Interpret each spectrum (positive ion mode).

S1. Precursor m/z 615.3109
[70.0655, 56][C4H8N+] [86.0967, 99][C5H12N+] [146.0582, 74][C7H9NNaO+] [148.0735, 108][C7H11NNaO+] [180.1017, 61][C10H14NO2+] [190.0840, 213][C9H13NNaO2+] [202.0840, 460][C10H13NNaO2+] [313.1521, 97] [315.1672, 87] [319.1881, 999] [320.1917, 153] [490.2307, 68][C26H33N3NaO5+ (C7H11NO lost)] [492.2465, 55][C26H35N3NaO5+ (C7H9NO lost)] [615.3154, 179][C33H44N4NaO6+ (precursor)]
Assignment: Ion C33H44N4NaO6+, likely [M+Na]+ of C33H44N4O6; structure open. It comes off at 3.2 min.
Ranked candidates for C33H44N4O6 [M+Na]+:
Urobilinogen, CCC1=C(C)C(Cc2[nH]c(Cc3[nH]c(CC4NC(=O)C(C)=C4CC)c(C)c3CCC(=O)O)c(CCC(=O)O)c2C)NC1=O 0.50
CCC1=C(C)C(Cc2[nH]c(Cc3[nH]c(CC4NC(=O)C(CC)=C4C)c(C)c3CCC(=O)O)c(CCC(=O)O)c2C)NC1=O 0.06
not listed 0.44

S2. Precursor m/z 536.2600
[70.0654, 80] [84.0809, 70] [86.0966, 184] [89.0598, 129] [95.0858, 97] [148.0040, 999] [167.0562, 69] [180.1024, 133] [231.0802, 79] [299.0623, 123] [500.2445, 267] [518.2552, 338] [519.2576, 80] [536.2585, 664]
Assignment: Likely siloxane background ion. This scan alone may not settle the call. It comes off at 3.2 min.

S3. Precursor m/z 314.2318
[81.0701, 199][C6H9+] [133.1012, 169][C10H13+ (C7H19NO4 lost)] [147.0807, 132][C10H11O+ (C7H21NO3 lost)] [159.1172, 267][C12H15+ (C5H17NO4 lost)] [179.1069, 145] [215.1798, 999][C16H23+ (CH9NO4 lost)] [216.1831, 203] [233.1902, 227][C16H25O+ (CH7NO3 lost)] [243.1746, 214][C17H23O+ (H9NO3 lost)] [261.1849, 939][C17H25O2+ (2 H2O + NH3 lost)] [262.1884, 191] [267.1743, 136] [269.1899, 288] [279.1950, 605][C17H27O3+ (H2O + NH3 lost)]
Assignment: Ion C17H32NO4+, likely [M+NH4]+ of C17H28O4; structure open. It comes off at 3.3 min.

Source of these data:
Sample origin: Rattus norvegicus
Instrument: Q Exactive
Study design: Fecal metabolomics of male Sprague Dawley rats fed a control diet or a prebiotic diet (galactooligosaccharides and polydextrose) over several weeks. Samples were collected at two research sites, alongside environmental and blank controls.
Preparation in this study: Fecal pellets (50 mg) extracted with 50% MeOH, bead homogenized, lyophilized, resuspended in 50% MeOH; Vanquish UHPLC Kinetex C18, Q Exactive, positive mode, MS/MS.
Material: feces
Project: ONR RatStudy
Keywords: Sleep Deprivation
